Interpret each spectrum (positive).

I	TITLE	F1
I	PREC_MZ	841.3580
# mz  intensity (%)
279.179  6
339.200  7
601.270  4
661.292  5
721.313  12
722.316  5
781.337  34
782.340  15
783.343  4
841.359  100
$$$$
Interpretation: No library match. Formula: undetermined. Neutral losses: C2H4O2 to 781.337, C6H12O6 to 661.292. Observed at 5.7 min.

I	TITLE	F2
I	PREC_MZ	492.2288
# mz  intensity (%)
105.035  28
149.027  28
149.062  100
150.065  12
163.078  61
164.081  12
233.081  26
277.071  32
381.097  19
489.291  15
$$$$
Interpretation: Tentative composition C25H34NO9+. Another ion of the same compound would help confirm this. Observed at 5.7 min.
Fragment ions: m/z 105.035 C7H5O+ | m/z 149.062 C9H9O2+ | m/z 163.078 C10H11O2+ | m/z 233.081 C13H13O4+ | m/z 277.071 C14H13O6+

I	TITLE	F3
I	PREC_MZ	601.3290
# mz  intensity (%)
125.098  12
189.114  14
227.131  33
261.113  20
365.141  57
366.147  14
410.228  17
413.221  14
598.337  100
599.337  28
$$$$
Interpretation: Tentative composition C30H49O12+. A better scan would help confirm this. Observed at 5.7 min.

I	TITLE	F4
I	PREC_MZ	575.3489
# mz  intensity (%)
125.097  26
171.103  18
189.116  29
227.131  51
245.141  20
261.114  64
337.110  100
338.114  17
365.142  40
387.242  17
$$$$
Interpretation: Tentative composition C29H51O11+. A better scan would help confirm this. Observed at 5.8 min.
Fragment ions: m/z 125.097 C8H13O+ | m/z 171.103 C9H15O3+ | m/z 227.131 C12H19O4+ | m/z 245.141 C12H21O5+ | m/z 261.114 C15H17O4+ | m/z 365.142 C15H25O10+ | m/z 387.242 C20H35O7+

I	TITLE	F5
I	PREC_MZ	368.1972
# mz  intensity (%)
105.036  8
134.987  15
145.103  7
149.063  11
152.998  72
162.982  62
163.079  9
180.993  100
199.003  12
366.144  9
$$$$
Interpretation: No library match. Formula: undetermined. Observed at 5.8 min.

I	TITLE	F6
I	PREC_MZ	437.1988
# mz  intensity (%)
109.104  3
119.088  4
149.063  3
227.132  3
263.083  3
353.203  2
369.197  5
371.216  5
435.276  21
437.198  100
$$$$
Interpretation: Tentative composition C24H30NaO6+. A better scan would help confirm this. Observed at 5.8 min.

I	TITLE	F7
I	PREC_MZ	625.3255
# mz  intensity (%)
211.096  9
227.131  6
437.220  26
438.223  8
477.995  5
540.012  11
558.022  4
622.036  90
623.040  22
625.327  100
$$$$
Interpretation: Tentative composition C30H50NaO12+. A better scan would help confirm this. Observed at 5.8 min.

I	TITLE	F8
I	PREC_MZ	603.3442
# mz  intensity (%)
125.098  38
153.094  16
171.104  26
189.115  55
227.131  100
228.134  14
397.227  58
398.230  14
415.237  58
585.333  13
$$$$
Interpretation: Tentative composition C30H51O12+. Observed at 5.8 min.
Fragment ions: m/z 125.098 C8H13O+ | m/z 153.094 C9H13O2+ | m/z 171.104 C9H15O3+ | m/z 189.115 C9H17O4+ | m/z 227.131 C12H19O4+ | m/z 397.227 C21H33O7+ | m/z 415.237 C21H35O8+ | m/z 585.333 C30H49O11+ (H2O lost)

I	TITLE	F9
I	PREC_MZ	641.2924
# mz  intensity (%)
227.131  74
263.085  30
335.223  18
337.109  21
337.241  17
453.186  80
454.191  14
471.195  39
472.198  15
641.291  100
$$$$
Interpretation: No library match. Candidate ion formulas, none certain: C30H45N2O13+, score 0.24. Observed at 5.9 min.

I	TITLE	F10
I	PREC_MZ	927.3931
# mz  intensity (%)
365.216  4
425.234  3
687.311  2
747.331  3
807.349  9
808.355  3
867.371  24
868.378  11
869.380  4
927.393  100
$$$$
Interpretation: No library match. Formula: undetermined. Neutral losses: C2H4O2 to 867.371, C6H12O6 to 747.331. Observed at 5.9 min.

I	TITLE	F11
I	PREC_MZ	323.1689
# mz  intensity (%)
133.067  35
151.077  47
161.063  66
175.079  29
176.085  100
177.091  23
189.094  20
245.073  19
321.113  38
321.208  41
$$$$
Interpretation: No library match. Candidate ion formulas, none certain: C18H27O3S+, score 0.36. Observed at 5.9 min.

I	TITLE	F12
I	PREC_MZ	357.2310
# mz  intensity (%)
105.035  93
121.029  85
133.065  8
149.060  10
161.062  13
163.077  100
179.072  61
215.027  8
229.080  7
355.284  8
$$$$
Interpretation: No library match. Formula: undetermined. Observed at 5.9 min.

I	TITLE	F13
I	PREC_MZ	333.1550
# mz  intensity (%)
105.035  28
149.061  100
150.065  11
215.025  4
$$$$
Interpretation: [M+NH4]+ of C18H18O5; best candidate, uncertain: Diethylene glycol dibenzoate, O=C(OCCOCCOC(=O)c1ccccc1)c1ccccc1. The selected precursor is its M+1 isotope peak. Observed at 6.0 min.

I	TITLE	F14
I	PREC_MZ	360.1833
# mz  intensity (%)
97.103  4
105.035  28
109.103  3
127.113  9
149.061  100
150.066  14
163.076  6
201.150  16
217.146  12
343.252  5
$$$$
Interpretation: Tentative composition C20H26NO5+. Observed at 6.0 min.
Fragment ions: m/z 105.035 C7H5O+ | m/z 127.113 C8H15O+ | m/z 149.061 C9H9O2+ | m/z 163.076 C10H11O2+ | m/z 201.150 C11H21O3+ | m/z 217.146 C11H21O4+

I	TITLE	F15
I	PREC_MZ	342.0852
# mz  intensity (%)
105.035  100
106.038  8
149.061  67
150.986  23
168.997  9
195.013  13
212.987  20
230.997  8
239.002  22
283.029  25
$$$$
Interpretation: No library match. Candidate ion formulas, none certain: C13H17N3O6P+, score 0.18. Observed at 6.0 min.

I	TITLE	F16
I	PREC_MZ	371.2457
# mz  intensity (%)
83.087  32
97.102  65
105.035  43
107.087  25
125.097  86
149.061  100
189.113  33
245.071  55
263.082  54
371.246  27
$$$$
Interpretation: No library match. Candidate ion formulas, none certain: C20H35O6+, score 0.15. Small ions: 107.087 C8H11+, 97.102 C7H13+, 83.087 C6H11+. Observed at 6.2 min.

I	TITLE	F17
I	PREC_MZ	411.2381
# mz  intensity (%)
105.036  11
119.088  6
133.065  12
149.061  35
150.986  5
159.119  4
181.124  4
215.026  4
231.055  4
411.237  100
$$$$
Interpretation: Tentative composition C20H36NaO7+. Observed at 6.2 min.
Fragment ions: m/z 105.036 C7H5O+ | m/z 119.088 C9H11+ | m/z 133.065 C9H9O+ | m/z 149.061 C9H9O2+ | m/z 150.986 CH4NaO7+ | m/z 159.119 C12H15+ | m/z 181.124 C11H17O2+ | m/z 411.237 C20H36NaO7+ (precursor)

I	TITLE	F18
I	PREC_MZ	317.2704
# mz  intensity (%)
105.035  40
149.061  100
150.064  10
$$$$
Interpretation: C18H37O4+; most likely C18H36O4 as [M+H]+. No structure assigned. Observed at 6.3 min.

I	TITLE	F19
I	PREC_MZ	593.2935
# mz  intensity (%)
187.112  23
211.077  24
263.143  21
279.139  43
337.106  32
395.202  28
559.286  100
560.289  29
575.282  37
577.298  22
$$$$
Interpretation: Tentative composition C38H41O6+. Another ion of the same compound would help confirm this. Observed at 6.3 min.
Fragment ions: m/z 187.112 C13H15O+ | m/z 211.077 C14H11O2+ | m/z 263.143 C19H19O+ | m/z 279.139 C19H19O2+ | m/z 337.106 C20H17O5+ | m/z 395.202 C28H27O2+ | m/z 575.282 C38H39O5+ (H2O lost)

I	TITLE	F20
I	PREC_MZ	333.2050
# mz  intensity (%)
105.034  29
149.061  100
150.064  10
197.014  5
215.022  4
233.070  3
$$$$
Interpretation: C18H30NaO4+; most likely C18H30O4 as [M+Na]+. No structure assigned. Another ion of the same compound would help confirm this. Observed at 6.3 min.
Fragment ions: m/z 105.034 C7H5O+ | m/z 149.061 C9H9O2+

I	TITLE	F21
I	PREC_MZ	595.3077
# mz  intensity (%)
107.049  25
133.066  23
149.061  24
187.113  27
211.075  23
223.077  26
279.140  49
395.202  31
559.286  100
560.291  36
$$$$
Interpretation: C38H43O6+; most likely C38H42O6 as [M+H]+. No structure assigned. Observed at 6.3 min.
Fragment ions: m/z 107.049 C7H7O+ | m/z 133.066 C9H9O+ | m/z 149.061 C9H9O2+ | m/z 187.113 C13H15O+ | m/z 211.075 C14H11O2+ | m/z 223.077 C15H11O2+ | m/z 279.140 C19H19O2+ | m/z 395.202 C28H27O2+ | m/z 559.286 C38H39O4+ (2 H2O lost)

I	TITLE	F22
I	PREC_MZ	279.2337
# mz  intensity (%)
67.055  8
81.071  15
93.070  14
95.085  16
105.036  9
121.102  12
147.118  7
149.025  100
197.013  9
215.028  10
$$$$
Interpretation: The ion is C18H31O2+. Some main peaks are unassigned, so the spectrum may be mixed. Observed at 6.3 min.

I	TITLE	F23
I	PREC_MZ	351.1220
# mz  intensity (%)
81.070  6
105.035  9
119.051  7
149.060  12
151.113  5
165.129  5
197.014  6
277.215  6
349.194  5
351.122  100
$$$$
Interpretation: The ion is C21H19O5+. A better scan would help confirm this. Observed at 6.4 min.

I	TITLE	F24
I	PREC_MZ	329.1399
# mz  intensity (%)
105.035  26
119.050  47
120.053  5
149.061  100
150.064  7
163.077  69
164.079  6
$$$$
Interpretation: [M+H]+ of C19H20O5; best candidate, uncertain: 2-(2-benzoyloxyethoxy)ethyl 4-methylbenzoate, Cc1ccc(C(=O)OCCOCCOC(=O)c2ccccc2)cc1. Likely class: Benzene and substituted derivatives. Observed at 6.4 min.
Possible structures for C19H20O5 [M+H]+ (probability): 2-(2-benzoyloxyethoxy)ethyl 4-methylbenzoate, Cc1ccc(C(=O)OCCOCCOC(=O)c2ccccc2)cc1 0.62 | not listed 0.38
Fragment ions: m/z 105.035 C7H5O+ | m/z 119.050 C8H7O+ | m/z 149.061 C9H9O2+ | m/z 163.077 C10H11O2+

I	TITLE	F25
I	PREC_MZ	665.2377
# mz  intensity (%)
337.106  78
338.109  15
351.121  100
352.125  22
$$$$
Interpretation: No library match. Candidate ion formulas, none certain: C39H37O10+, score 0.17. Observed at 6.4 min.

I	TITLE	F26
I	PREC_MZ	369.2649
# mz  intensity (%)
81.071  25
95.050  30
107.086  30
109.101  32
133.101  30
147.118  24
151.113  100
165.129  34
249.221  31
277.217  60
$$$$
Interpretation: Likely the lipid MG 18:3;O (C21H36O5, [M+H]+). Observed at 6.4 min.
Fragment ions: m/z 81.071 C6H9+ | m/z 95.050 C6H7O+ | m/z 107.086 C8H11+ | m/z 109.101 C8H13+ | m/z 133.101 C10H13+ | m/z 147.118 C11H15+ | m/z 151.113 C10H15O+ | m/z 165.129 C11H17O+ | m/z 249.221 C17H29O+ | m/z 277.217 C18H29O2+ (C3H8O3 lost)

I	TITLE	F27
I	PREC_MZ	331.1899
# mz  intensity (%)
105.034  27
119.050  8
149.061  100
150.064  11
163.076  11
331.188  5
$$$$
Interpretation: [M+Na]+ of C18H28O4; best candidate, uncertain: 2-(2-heptoxyethoxy)ethyl benzoate, CCCCCCCOCCOCCOC(=O)c1ccccc1. Observed at 6.4 min.
Possible structures for C18H28O4 [M+Na]+ (probability): 2-(2-heptoxyethoxy)ethyl benzoate, CCCCCCCOCCOCCOC(=O)c1ccccc1 0.58 | not listed 0.42
Fragment ions: m/z 105.034 C7H5O+ | m/z 119.050 C8H7O+ | m/z 149.061 C9H9O2+ | m/z 331.188 C18H28NaO4+ (precursor)

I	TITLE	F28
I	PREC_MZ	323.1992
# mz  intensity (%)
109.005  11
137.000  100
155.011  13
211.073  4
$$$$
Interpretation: Likely butyl 3-dibutoxyphosphorylpropanoate, CCCCOC(=O)CCP(=O)(OCCCC)OCCCC (C15H31O5P, [M+H]+). Likely class: Organic phosphonic acids and derivatives. Observed at 6.5 min.
Possible structures for C15H31O5P [M+H]+ (probability): butyl 3-dibutoxyphosphorylpropanoate, CCCCOC(=O)CCP(=O)(OCCCC)OCCCC 0.72 | not listed 0.28
Fragment ions: m/z 109.005 C2H6O3P+ | m/z 137.000 C3H6O4P+ | m/z 155.011 C3H8O5P+

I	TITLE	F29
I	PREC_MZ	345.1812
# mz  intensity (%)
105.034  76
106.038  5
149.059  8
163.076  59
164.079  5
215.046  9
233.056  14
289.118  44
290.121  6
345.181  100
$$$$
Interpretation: C15H31NaO5P+; most likely C15H31O5P as [M+Na]+. No structure assigned. Likely class: Organic phosphonic acids and derivatives. A better scan would help confirm this. Observed at 6.5 min.
Possible structures for C15H31O5P [M+Na]+ (probability): butyl 3-dibutoxyphosphorylpropanoate, CCCCOC(=O)CCP(=O)(OCCCC)OCCCC 0.33 | butyl 2-dibutoxyphosphorylpropanoate, CCCCOC(=O)C(C)P(=O)(OCCCC)OCCCC 0.05 | not listed 0.62
Fragment ions: m/z 105.034 C7H5O+ | m/z 163.076 C10H11O2+ | m/z 215.046 C7H13NaO4P+ | m/z 233.056 C7H15NaO5P+ | m/z 289.118 C11H23NaO5P+ (C4H8 lost) | m/z 345.181 C15H31NaO5P+ (precursor)

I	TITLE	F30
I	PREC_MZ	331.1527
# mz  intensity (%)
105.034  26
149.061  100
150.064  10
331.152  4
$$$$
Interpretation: Tentative composition C19H23O5+. The call may need more than this one scan. Observed at 6.5 min.
Fragment ions: m/z 105.034 C7H5O+ | m/z 149.061 C9H9O2+ | m/z 331.152 C19H23O5+ (precursor)

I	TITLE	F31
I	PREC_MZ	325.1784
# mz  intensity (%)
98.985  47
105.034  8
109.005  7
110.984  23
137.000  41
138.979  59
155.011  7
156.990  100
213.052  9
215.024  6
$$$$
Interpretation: C14H30O6P+; most likely C14H29O6P as [M+H]+. No structure assigned. Observed at 6.6 min.
Possible structures for C14H29O6P [M+H]+ (probability): CCCCOC(=O)COP(=O)(OCCCC)OCCCC (in silico) 0.10 | not listed 0.90
Fragment ions: m/z 98.985 H4O4P+ | m/z 105.034 C7H5O+ | m/z 109.005 C2H6O3P+ | m/z 110.984 CH4O4P+ | m/z 137.000 C3H6O4P+ | m/z 138.979 C2H4O5P+ | m/z 155.011 C3H8O5P+ | m/z 156.990 C2H6O6P+ | m/z 213.052 C6H14O6P+

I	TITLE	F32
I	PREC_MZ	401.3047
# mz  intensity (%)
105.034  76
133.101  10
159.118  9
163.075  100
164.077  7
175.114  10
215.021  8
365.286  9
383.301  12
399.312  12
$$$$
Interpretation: Tentative composition C26H41O3+. A better scan would help confirm this. Observed at 6.6 min.
Possible structures (probability): Inecalcitol, CC(CC#CC(C)(C)O)C1CCC2C(=CC=C3CC(O)CC(O)C3)CCCC21C as [M+H]+ 0.18 | CCC1C(O)C2C(CCC3(C)C2CC(O)C3C(C)CCC(=O)O)C2(C)CCC(O)CC12 as [M+H-2H2O]+ 0.05 | C=C1C(=CC=CC2CCC(C)(C(C)CC#CC(C)(C)O)C2(C)C)CC(O)CC1O as [M+H]+ 0.03 | not listed 0.74
Fragment ions: m/z 105.034 C7H5O+ | m/z 133.101 C10H13+ | m/z 159.118 C12H15+ | m/z 163.075 C10H11O2+ | m/z 175.114 C12H15O+ | m/z 365.286 C26H37O+ (2 H2O lost) | m/z 383.301 C26H39O2+ (H2O lost)

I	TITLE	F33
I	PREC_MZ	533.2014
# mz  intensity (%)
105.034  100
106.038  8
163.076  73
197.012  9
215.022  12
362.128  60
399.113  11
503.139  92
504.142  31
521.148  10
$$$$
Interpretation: Tentative composition C26H26FN8O4+. The call may need more than this one scan. Observed at 6.6 min.
Possible structures for C26H25FN8O4 [M+H]+ (probability): C#CCN(Cc1cc2c(=O)[nH]c(C)nc2cc1C)c1ccc(C(=O)NC(CCc2nn[nH]n2)C(=O)O)c(F)c1 0.50 | not listed 0.50

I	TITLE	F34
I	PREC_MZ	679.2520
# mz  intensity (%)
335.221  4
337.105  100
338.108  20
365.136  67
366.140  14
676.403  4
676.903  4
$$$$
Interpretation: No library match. Candidate ion formulas, none certain: C40H39O10+, score 0.15. Observed at 6.7 min.

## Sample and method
Organism: Homo sapiens
Mass spectrometer: maXis
Study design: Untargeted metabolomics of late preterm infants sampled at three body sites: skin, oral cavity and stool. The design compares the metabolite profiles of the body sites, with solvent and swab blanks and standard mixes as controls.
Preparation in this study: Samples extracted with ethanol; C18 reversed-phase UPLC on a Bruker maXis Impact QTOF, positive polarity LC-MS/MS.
Method: C18 RP-UPLC maXis Impact positive mode
Material: oral cavity swab
Clinical group: healthy late preterm infant
